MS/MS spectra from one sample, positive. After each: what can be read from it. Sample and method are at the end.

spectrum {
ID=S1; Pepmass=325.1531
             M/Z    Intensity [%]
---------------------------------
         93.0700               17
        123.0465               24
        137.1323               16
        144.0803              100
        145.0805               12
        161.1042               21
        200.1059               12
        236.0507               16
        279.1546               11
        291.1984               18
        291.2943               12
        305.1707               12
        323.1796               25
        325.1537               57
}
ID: C19H21N2O3+; most likely C19H20N2O3 as [M+H]+. No structure assigned. tR 249 s.

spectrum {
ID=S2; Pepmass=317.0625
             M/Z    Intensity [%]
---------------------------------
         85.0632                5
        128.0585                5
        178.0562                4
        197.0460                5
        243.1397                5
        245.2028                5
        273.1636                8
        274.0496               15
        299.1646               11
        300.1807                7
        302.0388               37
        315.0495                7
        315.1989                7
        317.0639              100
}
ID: Ion formula C16H13O7+; adduct and structure open. This scan alone may not settle the call. tR 249 s.

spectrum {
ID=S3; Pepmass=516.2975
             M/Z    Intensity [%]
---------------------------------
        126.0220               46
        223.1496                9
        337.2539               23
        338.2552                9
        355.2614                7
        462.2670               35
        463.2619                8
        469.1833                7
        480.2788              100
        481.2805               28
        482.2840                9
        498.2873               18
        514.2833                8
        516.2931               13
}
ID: Tentatively taurohyocholic acid, CC(CCC(=O)NCCS(=O)(=O)O)C1CCC2C3C(O)C(O)C4CC(O)CCC4(C)C3CCC12C (C26H45NO7S, [M+H]+). tR 250 s.

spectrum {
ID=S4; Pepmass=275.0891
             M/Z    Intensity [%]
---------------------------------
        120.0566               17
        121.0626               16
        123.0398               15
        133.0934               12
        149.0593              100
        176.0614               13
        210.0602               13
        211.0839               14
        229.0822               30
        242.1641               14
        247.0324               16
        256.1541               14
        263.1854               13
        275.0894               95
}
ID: Tentative composition C15H15O5+. This scan alone may not settle the call. tR 252 s.

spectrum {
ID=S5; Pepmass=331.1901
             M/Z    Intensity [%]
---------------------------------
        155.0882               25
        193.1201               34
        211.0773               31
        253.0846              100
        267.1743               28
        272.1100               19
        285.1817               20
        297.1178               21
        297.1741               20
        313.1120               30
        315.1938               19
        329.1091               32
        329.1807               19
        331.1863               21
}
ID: Tentative composition C20H27O4+. Some main peaks are unassigned, so the spectrum may be mixed. tR 254 s.

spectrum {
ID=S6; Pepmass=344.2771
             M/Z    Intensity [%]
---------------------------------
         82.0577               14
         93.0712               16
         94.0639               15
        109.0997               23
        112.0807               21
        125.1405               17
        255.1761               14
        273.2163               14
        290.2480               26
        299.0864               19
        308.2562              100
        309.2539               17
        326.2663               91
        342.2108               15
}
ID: Ion formula C19H38NO4+; adduct and structure open. tR 254 s.

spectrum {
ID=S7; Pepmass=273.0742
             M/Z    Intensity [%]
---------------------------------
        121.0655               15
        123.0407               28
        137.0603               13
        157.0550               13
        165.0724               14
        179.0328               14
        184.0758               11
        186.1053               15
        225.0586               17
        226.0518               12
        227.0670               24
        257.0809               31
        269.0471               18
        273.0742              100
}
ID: Losses from the precursor: CH2O2 to 227.0670. tR 256 s.

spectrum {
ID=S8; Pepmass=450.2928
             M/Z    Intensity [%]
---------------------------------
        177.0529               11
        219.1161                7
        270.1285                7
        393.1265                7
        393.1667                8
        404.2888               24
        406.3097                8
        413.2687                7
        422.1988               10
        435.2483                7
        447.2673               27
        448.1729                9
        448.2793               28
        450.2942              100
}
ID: Candidate ion formulas, none certain: C24H40N3O5+ (score 0.09, explains 47%). tR 262 s.

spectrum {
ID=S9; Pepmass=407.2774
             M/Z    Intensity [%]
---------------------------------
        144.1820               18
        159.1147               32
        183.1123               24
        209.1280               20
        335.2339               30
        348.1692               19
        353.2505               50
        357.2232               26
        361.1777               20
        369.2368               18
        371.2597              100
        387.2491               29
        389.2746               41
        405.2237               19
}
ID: Ion formula C24H39O5+; adduct and structure open. Some main peaks are unassigned, so the spectrum may be mixed. tR 263 s.

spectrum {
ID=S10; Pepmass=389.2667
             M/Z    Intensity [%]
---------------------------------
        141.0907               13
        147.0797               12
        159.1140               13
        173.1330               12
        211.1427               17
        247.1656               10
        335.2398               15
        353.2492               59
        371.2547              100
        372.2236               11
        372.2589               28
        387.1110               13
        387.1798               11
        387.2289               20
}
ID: C24H37O4+; most likely C24H36O4 as [M+H]+. No structure assigned. tR 264 s.

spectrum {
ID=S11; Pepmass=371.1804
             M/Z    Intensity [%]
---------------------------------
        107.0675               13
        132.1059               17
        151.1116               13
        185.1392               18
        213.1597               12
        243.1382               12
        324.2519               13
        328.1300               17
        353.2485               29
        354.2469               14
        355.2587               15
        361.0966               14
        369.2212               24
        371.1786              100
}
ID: Tentative composition C20H28NaO5+. Another ion of the same compound would help confirm this. tR 266 s.

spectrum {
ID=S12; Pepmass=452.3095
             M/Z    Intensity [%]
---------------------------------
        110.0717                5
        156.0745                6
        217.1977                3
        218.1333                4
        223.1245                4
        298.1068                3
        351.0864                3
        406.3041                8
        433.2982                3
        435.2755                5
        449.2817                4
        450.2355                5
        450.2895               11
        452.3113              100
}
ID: Tentative composition C24H42N3O5+. This scan alone may not settle the call. tR 270 s.

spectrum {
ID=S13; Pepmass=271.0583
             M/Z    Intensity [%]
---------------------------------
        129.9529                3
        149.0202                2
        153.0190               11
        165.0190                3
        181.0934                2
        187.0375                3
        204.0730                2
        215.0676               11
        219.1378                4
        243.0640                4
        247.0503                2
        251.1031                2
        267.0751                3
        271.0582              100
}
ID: Ion formula C15H11O5+; adduct and structure open. tR 271 s.

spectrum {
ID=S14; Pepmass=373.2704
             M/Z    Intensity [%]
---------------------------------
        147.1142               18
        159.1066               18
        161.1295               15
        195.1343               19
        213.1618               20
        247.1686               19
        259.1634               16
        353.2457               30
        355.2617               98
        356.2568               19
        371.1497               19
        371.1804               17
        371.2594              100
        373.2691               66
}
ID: Ion formula C24H37O3+; adduct and structure open. This scan alone may not settle the call. tR 276 s.

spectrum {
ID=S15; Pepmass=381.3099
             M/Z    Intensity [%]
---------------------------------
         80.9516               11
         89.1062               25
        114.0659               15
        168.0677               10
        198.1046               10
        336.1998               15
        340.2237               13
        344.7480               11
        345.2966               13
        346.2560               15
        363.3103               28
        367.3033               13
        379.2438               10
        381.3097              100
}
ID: Tentative composition C22H41N2O3+. This scan alone may not settle the call. tR 276 s.

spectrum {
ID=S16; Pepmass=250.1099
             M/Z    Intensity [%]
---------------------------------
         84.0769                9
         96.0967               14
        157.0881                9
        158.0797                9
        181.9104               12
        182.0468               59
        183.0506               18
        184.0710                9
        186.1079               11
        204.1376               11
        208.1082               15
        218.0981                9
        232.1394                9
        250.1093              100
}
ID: Tentative composition C11H16N5S+. This scan alone may not settle the call. Some main peaks are unassigned, so the spectrum may be mixed. tR 278 s.

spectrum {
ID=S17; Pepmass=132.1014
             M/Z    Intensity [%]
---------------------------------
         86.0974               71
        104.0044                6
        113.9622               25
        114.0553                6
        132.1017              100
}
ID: Tentative composition C6H14NO2+. This scan alone may not settle the call. tR 279 s.

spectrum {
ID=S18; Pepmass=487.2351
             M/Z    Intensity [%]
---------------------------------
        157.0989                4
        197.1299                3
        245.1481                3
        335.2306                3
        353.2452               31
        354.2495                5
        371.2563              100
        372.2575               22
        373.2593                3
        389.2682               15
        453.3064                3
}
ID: Tentative composition C24H39O8S+. This scan alone may not settle the call. Some main peaks are unassigned, so the spectrum may be mixed. tR 284 s.

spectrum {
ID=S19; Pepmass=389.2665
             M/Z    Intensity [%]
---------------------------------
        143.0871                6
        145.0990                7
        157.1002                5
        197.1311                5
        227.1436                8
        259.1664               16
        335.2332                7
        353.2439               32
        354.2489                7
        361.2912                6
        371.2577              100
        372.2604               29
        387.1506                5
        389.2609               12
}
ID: C24H37O4+; most likely C24H36O4 as [M+H]+. No structure assigned. Likely class: Steroids and steroid derivatives. This scan alone may not settle the call. tR 286 s.
Possible structures for C24H36O4 [M+H]+ (probability): 0.22 3,12-Diketocholanic acid, CC(CCC(=O)O)C1CCC2C3CCC4CC(=O)CCC4(C)C3CC(=O)C12C; 0.06 3beta-Hydroxy-11-oxo-5beta-chol-8-en-24-oic Acid, CC(CCC(=O)O)C1CCC2C3=C(C(=O)CC21C)C1(C)CCC(O)CC1CC3; 0.06 3alpha-Hydroxy-15-oxo-5beta-chol-8-en-24-oic Acid, CC(CCC(=O)O)C1CC(=O)C2C3=C(CCC21C)C1(C)CCC(O)CC1CC3; 0.03 3,11-Dioxo-5beta-cholan-24-oic Acid, CC(CCC(=O)O)C1CCC2C3CCC4CC(=O)CCC4(C)C3C(=O)CC12C; 0.63 none of these
Peak formulas, by exact mass: 157.1002 C12H13+; 197.1311 C15H17+; 259.1664 C17H23O2+; 335.2332 C24H31O+ (3 H2O lost); 353.2439 C24H33O2+ (2 H2O lost); 371.2577 C24H35O3+ (H2O lost)

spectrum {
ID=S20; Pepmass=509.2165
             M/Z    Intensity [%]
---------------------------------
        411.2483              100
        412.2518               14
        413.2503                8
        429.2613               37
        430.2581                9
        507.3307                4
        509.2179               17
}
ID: C24H38NaO8S+; most likely C24H38O8S as [M+Na]+. No structure assigned. This scan alone may not settle the call. tR 286 s.
Possible structures for C24H38O8S [M+Na]+ (probability): 0.05 CC(CCC(=O)O)C1CCC2C3C(=O)CC4CC(OS(=O)(=O)O)CCC4(C)C3CC(O)C12C (in silico); 0.05 CC(CCC(=O)O)C1CCC2C3C(O)CC4CC(OS(=O)(=O)O)CCC4(C)C3CC(=O)C12C (in silico); 0.90 none of these
Peak formulas, by exact mass: 411.2483 C24H36NaO4+ (H2O4S lost); 429.2613 C24H38NaO5+ (SO3 lost); 509.2179 C24H38NaO8S+ precursor

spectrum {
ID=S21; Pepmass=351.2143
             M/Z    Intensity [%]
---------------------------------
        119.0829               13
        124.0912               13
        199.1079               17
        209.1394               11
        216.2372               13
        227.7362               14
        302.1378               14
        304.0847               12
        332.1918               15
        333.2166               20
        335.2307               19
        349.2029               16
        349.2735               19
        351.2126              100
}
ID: Tentative composition C20H31O5+. Some main peaks are unassigned, so the spectrum may be mixed. tR 287 s.

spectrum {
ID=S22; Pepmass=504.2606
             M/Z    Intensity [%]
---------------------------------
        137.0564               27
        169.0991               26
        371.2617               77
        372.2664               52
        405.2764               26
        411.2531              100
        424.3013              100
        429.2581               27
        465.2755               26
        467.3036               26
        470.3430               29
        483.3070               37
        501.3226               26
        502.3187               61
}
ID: Tentative composition C24H42NO8S+. This scan alone may not settle the call. tR 288 s.
Peak formulas, by exact mass: 169.0991 C13H13+; 371.2617 C21H39O3S+; 411.2531 C23H39O4S+ (CH3NO4 lost); 424.3013 C24H42NO5+ (SO3 lost)

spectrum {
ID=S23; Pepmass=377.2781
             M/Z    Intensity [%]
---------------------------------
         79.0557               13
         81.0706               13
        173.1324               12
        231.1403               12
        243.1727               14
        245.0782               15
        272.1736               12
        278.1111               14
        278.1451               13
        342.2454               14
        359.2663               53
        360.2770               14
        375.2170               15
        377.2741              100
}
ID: Losses from the precursor: H2O to 359.2663. Candidate ion formulas, none certain: C22H37N2O3+ (score 0.76, explains 38%); C20H42O4P+ (score 0.15, explains 33%). Top candidate: [M+H]+ of C22H36N2O3. If C22H37N2O3+: main product ions: 359.2663 C22H35N2O2+, 243.1727 C17H23O+, 173.1324 C13H17+. tR 289 s.

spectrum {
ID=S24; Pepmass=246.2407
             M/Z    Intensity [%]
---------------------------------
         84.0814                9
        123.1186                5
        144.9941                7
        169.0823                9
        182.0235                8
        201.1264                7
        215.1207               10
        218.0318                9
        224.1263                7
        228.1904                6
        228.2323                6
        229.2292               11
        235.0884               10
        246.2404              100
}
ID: Tentative composition C14H32NO2+. This scan alone may not settle the call. tR 289 s.

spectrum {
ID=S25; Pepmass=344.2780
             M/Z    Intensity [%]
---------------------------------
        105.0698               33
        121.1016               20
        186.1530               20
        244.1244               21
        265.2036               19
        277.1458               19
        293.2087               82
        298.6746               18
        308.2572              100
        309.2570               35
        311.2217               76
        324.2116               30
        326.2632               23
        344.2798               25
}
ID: Tentative composition C19H38NO4+. Some main peaks are unassigned, so the spectrum may be mixed. tR 289 s.

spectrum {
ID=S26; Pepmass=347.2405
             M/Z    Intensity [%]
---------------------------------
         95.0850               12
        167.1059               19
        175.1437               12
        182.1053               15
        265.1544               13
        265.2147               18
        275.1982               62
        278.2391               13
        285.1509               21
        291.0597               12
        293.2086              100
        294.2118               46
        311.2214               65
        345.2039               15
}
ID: Tentative composition C18H35O6+. tR 290 s.
Possible structures for C18H34O6 [M+H]+ (probability): 0.44 Phloionic acid, O=C(O)CCCCCCCC(O)C(O)CCCCCCCC(=O)O; 0.56 none of these
Peak formulas, by exact mass: 95.0850 C7H11+; 167.1059 C10H15O2+; 265.2147 C17H29O2+ (CH6O4 lost); 275.1982 C18H27O2+ (H8O4 lost); 293.2086 C18H29O3+ (3 H2O lost); 311.2214 C18H31O4+ (2 H2O lost)

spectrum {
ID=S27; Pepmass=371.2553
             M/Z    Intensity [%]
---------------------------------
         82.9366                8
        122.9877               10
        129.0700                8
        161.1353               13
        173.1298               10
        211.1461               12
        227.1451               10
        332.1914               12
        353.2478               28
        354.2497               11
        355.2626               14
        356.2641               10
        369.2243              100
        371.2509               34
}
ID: Tentative composition C24H35O3+. This scan alone may not settle the call. tR 290 s.

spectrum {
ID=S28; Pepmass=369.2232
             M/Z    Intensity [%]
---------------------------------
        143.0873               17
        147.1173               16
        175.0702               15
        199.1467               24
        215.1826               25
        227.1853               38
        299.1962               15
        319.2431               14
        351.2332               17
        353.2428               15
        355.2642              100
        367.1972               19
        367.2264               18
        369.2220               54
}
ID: Tentative composition C18H34NaO6+. Another ion of the same compound would help confirm this. Some main peaks are unassigned, so the spectrum may be mixed. tR 291 s.

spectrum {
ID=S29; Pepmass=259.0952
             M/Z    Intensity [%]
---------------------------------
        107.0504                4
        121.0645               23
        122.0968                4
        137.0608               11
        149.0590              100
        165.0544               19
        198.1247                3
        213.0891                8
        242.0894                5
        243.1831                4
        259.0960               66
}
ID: C15H15O4+; most likely C15H14O4 as [M+H]+. No structure assigned. This scan alone may not settle the call. tR 292 s.
Peak formulas, by exact mass: 121.0645 C8H9O+; 149.0590 C9H9O2+; 165.0544 C9H9O3+ (C6H6O lost); 213.0891 C14H13O2+ (CH2O2 lost); 259.0960 C15H15O4+ precursor

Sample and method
Species: Mus musculus
MS platform: maXis
Preparation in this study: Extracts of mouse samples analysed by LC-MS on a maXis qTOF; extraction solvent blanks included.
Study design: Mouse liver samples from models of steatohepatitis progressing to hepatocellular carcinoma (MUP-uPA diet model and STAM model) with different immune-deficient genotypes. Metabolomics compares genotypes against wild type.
Study: Steatohepatitis progresses to cancer via immunosuppression of HCC
Tags: HCC, NAFLD, NASH
